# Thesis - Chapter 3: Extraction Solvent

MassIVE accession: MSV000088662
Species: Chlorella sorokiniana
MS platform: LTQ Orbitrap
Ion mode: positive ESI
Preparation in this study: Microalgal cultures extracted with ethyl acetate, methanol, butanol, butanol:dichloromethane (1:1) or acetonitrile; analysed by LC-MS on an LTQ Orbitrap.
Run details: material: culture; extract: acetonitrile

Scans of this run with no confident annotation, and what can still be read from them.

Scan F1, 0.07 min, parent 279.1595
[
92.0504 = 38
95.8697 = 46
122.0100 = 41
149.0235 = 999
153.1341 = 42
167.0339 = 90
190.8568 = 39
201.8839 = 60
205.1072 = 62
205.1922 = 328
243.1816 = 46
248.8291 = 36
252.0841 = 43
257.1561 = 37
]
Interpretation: Ion C16H23O4+, likely [M+H]+ of C16H22O4; structure open. Class: Benzene and substituted derivatives. This scan alone may not settle the call. Estimated probability 0.81.
Annotated peaks: 167.0339 C8H7O4+; 149.0235 C8H5O3+
Candidates for C16H22O4 [M+H]+, with the chance of each: Dibutyl phthalate, CCCCOC(=O)c1ccccc1C(=O)OCCCC (0.13); 2-O-butan-2-yl 1-O-butyl benzene-1,2-dicarboxylate, CCCCOC(=O)c1ccccc1C(=O)OC(C)CC (0.03); other (0.84)

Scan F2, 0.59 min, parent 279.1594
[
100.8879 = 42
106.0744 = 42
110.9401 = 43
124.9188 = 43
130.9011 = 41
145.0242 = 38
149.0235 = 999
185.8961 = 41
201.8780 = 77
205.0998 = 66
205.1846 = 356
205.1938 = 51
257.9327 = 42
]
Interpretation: Ion C16H23O4+, likely [M+H]+ of C16H22O4; structure open. Class: Benzene and substituted derivatives. This scan alone may not settle the call. Estimated probability 0.91.
Annotated peaks: 149.0235 C8H5O3+

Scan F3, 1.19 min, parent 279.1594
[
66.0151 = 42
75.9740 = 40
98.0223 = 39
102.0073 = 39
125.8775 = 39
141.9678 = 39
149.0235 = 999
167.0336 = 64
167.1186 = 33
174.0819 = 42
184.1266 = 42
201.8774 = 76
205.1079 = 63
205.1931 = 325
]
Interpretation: Ion C16H23O4+, likely [M+H]+ of C16H22O4; structure open. Class: Benzene and substituted derivatives. This scan alone may not settle the call. Estimated probability 0.92.
Annotated peaks: 167.0336 C8H7O4+; 149.0235 C8H5O3+

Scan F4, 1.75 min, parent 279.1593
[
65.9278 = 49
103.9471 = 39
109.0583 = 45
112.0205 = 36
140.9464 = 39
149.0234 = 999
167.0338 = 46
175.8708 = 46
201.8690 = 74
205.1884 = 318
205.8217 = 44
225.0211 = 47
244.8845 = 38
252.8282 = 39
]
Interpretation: Ion C16H23O4+, likely [M+H]+ of C16H22O4; structure open. Class: Benzene and substituted derivatives. This scan alone may not settle the call. Estimated probability 0.91.
Annotated peaks: 167.0338 C8H7O4+; 149.0234 C8H5O3+
Candidates for C16H22O4 [M+H]+, with the chance of each: Dibutyl phthalate, CCCCOC(=O)c1ccccc1C(=O)OCCCC (0.28); Diisobutyl phthalate, CC(C)COC(=O)c1ccccc1C(=O)OCC(C)C (0.05); Dibutyl terephthalate, CCCCOC(=O)c1ccc(C(=O)OCCCC)cc1 (0.03); other (0.64)

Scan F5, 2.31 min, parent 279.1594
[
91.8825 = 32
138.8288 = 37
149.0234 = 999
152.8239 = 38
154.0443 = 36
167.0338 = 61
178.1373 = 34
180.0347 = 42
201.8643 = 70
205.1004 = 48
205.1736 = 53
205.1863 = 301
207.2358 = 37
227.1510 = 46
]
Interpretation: Ion C16H23O4+, likely [M+H]+ of C16H22O4; structure open. Class: Benzene and substituted derivatives. This scan alone may not settle the call. Estimated probability 0.91.
Annotated peaks: 167.0338 C8H7O4+; 149.0234 C8H5O3+
Candidates for C16H22O4 [M+H]+, with the chance of each: Dibutyl phthalate, CCCCOC(=O)c1ccccc1C(=O)OCCCC (0.28); Diisobutyl phthalate, CC(C)COC(=O)c1ccccc1C(=O)OCC(C)C (0.05); Dibutyl terephthalate, CCCCOC(=O)c1ccc(C(=O)OCCCC)cc1 (0.03); other (0.64)

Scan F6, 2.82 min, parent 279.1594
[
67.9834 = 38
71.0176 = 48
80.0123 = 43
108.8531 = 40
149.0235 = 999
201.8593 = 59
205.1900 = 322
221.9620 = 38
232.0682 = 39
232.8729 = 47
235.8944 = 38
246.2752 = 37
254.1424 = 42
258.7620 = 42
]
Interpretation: Ion C16H23O4+, likely [M+H]+ of C16H22O4; structure open. Class: Benzene and substituted derivatives. This scan alone may not settle the call. Estimated probability 0.88.
Annotated peaks: 149.0235 C8H5O3+
Candidates for C16H22O4 [M+H]+, with the chance of each: Dibutyl phthalate, CCCCOC(=O)c1ccccc1C(=O)OCCCC (0.25); Diisobutyl phthalate, CC(C)COC(=O)c1ccccc1C(=O)OCC(C)C (0.05); Dibutyl terephthalate, CCCCOC(=O)c1ccc(C(=O)OCCCC)cc1 (0.03); other (0.67)

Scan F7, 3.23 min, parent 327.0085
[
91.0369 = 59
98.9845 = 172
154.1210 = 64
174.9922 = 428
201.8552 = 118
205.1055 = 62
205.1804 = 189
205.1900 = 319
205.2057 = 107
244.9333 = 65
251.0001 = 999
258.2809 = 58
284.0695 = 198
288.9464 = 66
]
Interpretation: Composition C9H19Cl3O4P+; not identified further. Class: Organic phosphoric acids and derivatives. This scan alone may not settle the call. Estimated probability 0.96.
Candidates for C9H18Cl3O4P [M+H]+, with the chance of each: Tris(1-chloro-2-propyl)phosphate, CC(CCl)OP(=O)(OC(C)CCl)OC(C)CCl (0.30); bis(1-chloropropan-2-yl) 2-chloropropyl phosphate, CC(Cl)COP(=O)(OC(C)CCl)OC(C)CCl (0.03); other (0.67)

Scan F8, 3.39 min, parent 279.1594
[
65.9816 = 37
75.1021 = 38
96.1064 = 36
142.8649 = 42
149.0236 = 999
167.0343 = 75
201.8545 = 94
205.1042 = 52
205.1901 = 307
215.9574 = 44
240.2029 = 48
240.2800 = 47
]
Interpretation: Ion C16H23O4+, likely [M+H]+ of C16H22O4; structure open. Class: Benzene and substituted derivatives. This scan alone may not settle the call. Estimated probability 0.90.
Annotated peaks: 167.0343 C8H7O4+; 149.0236 C8H5O3+
Candidates for C16H22O4 [M+H]+, with the chance of each: Dibutyl phthalate, CCCCOC(=O)c1ccccc1C(=O)OCCCC (0.27); Diisobutyl phthalate, CC(C)COC(=O)c1ccccc1C(=O)OCC(C)C (0.09); di-sec-butyl phthalate, CCC(C)OC(=O)c1ccccc1C(=O)OC(C)CC (0.03); MEHP, CCCCC(CC)COC(=O)c1ccccc1C(=O)O (0.03); other (0.58)

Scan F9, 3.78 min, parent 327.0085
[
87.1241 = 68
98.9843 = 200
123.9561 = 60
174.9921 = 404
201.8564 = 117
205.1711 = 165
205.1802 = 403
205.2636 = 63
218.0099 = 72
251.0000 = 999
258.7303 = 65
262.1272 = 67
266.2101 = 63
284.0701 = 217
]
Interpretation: Composition C9H19Cl3O4P+; not identified further. This scan alone may not settle the call. Estimated probability 0.92.
Candidates for C9H18Cl3O4P [M+H]+, with the chance of each: Tris(1-chloro-2-propyl)phosphate, CC(CCl)OP(=O)(OC(C)CCl)OC(C)CCl (0.30); bis(1-chloropropan-2-yl) 2-chloropropyl phosphate, CC(Cl)COP(=O)(OC(C)CCl)OC(C)CCl (0.03); other (0.67)

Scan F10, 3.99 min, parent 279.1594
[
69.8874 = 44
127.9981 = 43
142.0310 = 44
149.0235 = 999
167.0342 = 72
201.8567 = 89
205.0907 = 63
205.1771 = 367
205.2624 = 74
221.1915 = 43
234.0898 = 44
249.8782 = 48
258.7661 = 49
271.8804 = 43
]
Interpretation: Ion C16H23O4+, likely [M+H]+ of C16H22O4; structure open. Class: Benzene and substituted derivatives. This scan alone may not settle the call. Estimated probability 0.75.
Annotated peaks: 167.0342 C8H7O4+; 149.0235 C8H5O3+
Candidates for C16H22O4 [M+H]+, with the chance of each: Dibutyl phthalate, CCCCOC(=O)c1ccccc1C(=O)OCCCC (0.09); Diisobutyl phthalate, CC(C)COC(=O)c1ccccc1C(=O)OCC(C)C (0.03); other (0.88)

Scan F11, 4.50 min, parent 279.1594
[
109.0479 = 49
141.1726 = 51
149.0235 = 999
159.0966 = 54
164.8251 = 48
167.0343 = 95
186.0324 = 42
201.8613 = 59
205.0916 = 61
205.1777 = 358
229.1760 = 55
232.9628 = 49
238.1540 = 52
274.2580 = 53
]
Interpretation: Ion C16H23O4+, likely [M+H]+ of C16H22O4; structure open. Class: Benzene and substituted derivatives. This scan alone may not settle the call. Estimated probability 0.85.
Annotated peaks: 167.0343 C8H7O4+; 149.0235 C8H5O3+
Candidates for C16H22O4 [M+H]+, with the chance of each: Dibutyl phthalate, CCCCOC(=O)c1ccccc1C(=O)OCCCC (0.25); Diisobutyl phthalate, CC(C)COC(=O)c1ccccc1C(=O)OCC(C)C (0.08); di-sec-butyl phthalate, CCC(C)OC(=O)c1ccccc1C(=O)OC(C)CC (0.03); MEHP, CCCCC(CC)COC(=O)c1ccccc1C(=O)O (0.03); other (0.61)

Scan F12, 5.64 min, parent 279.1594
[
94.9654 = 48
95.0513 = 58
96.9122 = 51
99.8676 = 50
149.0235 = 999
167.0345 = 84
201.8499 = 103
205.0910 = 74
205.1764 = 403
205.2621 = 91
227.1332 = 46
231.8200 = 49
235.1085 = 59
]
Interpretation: Ion C16H23O4+, likely [M+H]+ of C16H22O4; structure open. Class: Benzene and substituted derivatives. This scan alone may not settle the call. Estimated probability 0.84.
Annotated peaks: 167.0345 C8H7O4+; 149.0235 C8H5O3+
Candidates for C16H22O4 [M+H]+, with the chance of each: Dibutyl phthalate, CCCCOC(=O)c1ccccc1C(=O)OCCCC (0.19); Diisobutyl phthalate, CC(C)COC(=O)c1ccccc1C(=O)OCC(C)C (0.04); Octyl hydrogen phthalate, CCCCCCCCOC(=O)c1ccccc1C(=O)O (0.03); other (0.74)

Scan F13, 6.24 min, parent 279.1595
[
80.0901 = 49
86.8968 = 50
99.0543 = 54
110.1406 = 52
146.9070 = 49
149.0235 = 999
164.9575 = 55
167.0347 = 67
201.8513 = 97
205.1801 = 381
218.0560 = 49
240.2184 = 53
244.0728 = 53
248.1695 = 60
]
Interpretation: Ion formula probably C16H23O4+. Class: Benzene and substituted derivatives. This scan alone may not settle the call. Estimated probability 0.76.
Annotated peaks: 167.0347 C8H7O4+; 149.0235 C8H5O3+
Candidates for C16H22O4 [M+H]+, with the chance of each: Dibutyl phthalate, CCCCOC(=O)c1ccccc1C(=O)OCCCC (0.22); other (0.78)

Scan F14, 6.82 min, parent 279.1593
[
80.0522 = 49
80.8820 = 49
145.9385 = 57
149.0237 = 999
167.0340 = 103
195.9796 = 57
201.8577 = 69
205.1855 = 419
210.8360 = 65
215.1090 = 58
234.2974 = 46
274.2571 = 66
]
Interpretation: Ion C16H23O4+, likely [M+H]+ of C16H22O4; structure open. Class: Benzene and substituted derivatives. This scan alone may not settle the call. Estimated probability 0.90.
Annotated peaks: 167.0340 C8H7O4+; 149.0237 C8H5O3+
Candidates for C16H22O4 [M+H]+, with the chance of each: Dibutyl phthalate, CCCCOC(=O)c1ccccc1C(=O)OCCCC (0.25); Diisobutyl phthalate, CC(C)COC(=O)c1ccccc1C(=O)OCC(C)C (0.05); Dibutyl terephthalate, CCCCOC(=O)c1ccc(C(=O)OCCCC)cc1 (0.03); other (0.67)

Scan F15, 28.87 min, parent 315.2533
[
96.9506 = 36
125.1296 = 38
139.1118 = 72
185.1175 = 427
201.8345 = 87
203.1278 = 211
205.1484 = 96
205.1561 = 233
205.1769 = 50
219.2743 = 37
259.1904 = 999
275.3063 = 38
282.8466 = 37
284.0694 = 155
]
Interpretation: Tentatively Dibutyl sebacate, CCCCOC(=O)CCCCCCCCC(=O)OCCCC (C18H34O4, [M+H]+). This scan alone may not settle the call. Estimated probability 0.56.
Annotated peaks: 259.1904 C14H27O4+; 203.1278 C10H19O4+; 185.1175 C10H17O3+; 139.1118 C9H15O+
Candidates for C18H34O4 [M+H]+, with the chance of each: Dibutyl sebacate, CCCCOC(=O)CCCCCCCCC(=O)OCCCC (0.56); other (0.44)

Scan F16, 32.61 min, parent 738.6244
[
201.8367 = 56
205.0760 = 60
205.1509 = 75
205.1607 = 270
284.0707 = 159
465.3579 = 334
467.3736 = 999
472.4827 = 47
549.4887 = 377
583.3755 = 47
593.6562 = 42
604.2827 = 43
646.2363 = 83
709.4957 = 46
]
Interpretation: Candidate ion formulas, none certain: C44H84NO7+ (43% of fragment height). If right, neutral C44H83NO7, [M+H]+. Assuming C44H84NO7+: fragment formulas: 549.4887 C35H65O4+, 467.3736 C28H51O5+, 465.3579 C28H49O5+. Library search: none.

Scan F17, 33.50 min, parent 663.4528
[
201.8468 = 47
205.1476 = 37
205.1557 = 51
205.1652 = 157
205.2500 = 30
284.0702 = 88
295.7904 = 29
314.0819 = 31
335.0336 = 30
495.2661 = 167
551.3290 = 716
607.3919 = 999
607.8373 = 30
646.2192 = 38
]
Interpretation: Tentatively Tris(2,4-di-tert-butylphenyl)phosphate, CC(C)(C)c1ccc(OP(=O)(Oc2ccc(C(C)(C)C)cc2C(C)(C)C)Oc2ccc(C(C)(C)C)cc2C(C)(C)C)c(C(C)(C)C)c1 or a related isomer (C42H63O4P, [M+H]+). This scan alone may not settle the call. Estimated probability 0.53.
Annotated peaks: 607.3919 C38H56O4P+; 551.3290 C34H48O4P+; 495.2661 C30H40O4P+
Candidates for C42H63O4P [M+H]+, with the chance of each: Tris(2,4-di-tert-butylphenyl)phosphate, CC(C)(C)c1ccc(OP(=O)(Oc2ccc(C(C)(C)C)cc2C(C)(C)C)Oc2ccc(C(C)(C)C)cc2C(C)(C)C)c(C(C)(C)C)c1 (0.15); other (0.85)

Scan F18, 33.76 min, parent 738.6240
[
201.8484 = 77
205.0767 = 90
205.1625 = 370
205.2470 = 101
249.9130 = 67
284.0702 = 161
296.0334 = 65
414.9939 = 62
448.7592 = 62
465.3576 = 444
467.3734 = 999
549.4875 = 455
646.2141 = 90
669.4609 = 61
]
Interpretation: Candidate ion formulas, none certain: C44H84NO7+ (41% of fragment height). If right, neutral C44H83NO7, [M+H]+. Assuming C44H84NO7+: fragments: 549.4875 C35H65O4+, 467.3734 C28H51O5+, 465.3576 C28H49O5+. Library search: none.

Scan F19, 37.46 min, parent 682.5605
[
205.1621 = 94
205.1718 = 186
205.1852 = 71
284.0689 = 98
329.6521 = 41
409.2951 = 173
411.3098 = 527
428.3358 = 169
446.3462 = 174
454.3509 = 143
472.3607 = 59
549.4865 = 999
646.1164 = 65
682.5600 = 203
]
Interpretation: Ion C40H76NO7+, likely [M+NH4]+ of C40H72O7; structure open. Class: Glycerolipids. Estimated probability 0.82.
Annotated peaks: 682.5600 C40H76NO7+ (precursor); 549.4865 C35H65O4+; 411.3098 C24H43O5+; 409.2951 C24H41O5+

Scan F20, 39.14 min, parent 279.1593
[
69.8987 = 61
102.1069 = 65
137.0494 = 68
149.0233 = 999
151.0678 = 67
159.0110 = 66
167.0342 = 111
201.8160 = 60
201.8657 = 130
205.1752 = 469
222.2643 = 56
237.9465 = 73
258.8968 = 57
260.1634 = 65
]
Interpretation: Ion C16H23O4+, likely [M+H]+ of C16H22O4; structure open. Class: Benzene and substituted derivatives. This scan alone may not settle the call. Estimated probability 0.90.
Annotated peaks: 167.0342 C8H7O4+; 149.0233 C8H5O3+
Candidates for C16H22O4 [M+H]+, with the chance of each: Dibutyl phthalate, CCCCOC(=O)c1ccccc1C(=O)OCCCC (0.25); Diisobutyl phthalate, CC(C)COC(=O)c1ccccc1C(=O)OCC(C)C (0.05); Dibutyl terephthalate, CCCCOC(=O)c1ccc(C(=O)OCCCC)cc1 (0.03); other (0.67)

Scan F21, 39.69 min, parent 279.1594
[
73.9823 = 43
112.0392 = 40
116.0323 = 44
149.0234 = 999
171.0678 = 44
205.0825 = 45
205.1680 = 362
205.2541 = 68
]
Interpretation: Ion C16H23O4+, likely [M+H]+ of C16H22O4; structure open. Class: Benzene and substituted derivatives. This scan alone may not settle the call. Estimated probability 0.75.
Annotated peaks: 149.0234 C8H5O3+
Candidates for C16H22O4 [M+H]+, with the chance of each: Dibutyl phthalate, CCCCOC(=O)c1ccccc1C(=O)OCCCC (0.13); Diisobutyl phthalate, CC(C)COC(=O)c1ccccc1C(=O)OCC(C)C (0.03); other (0.84)
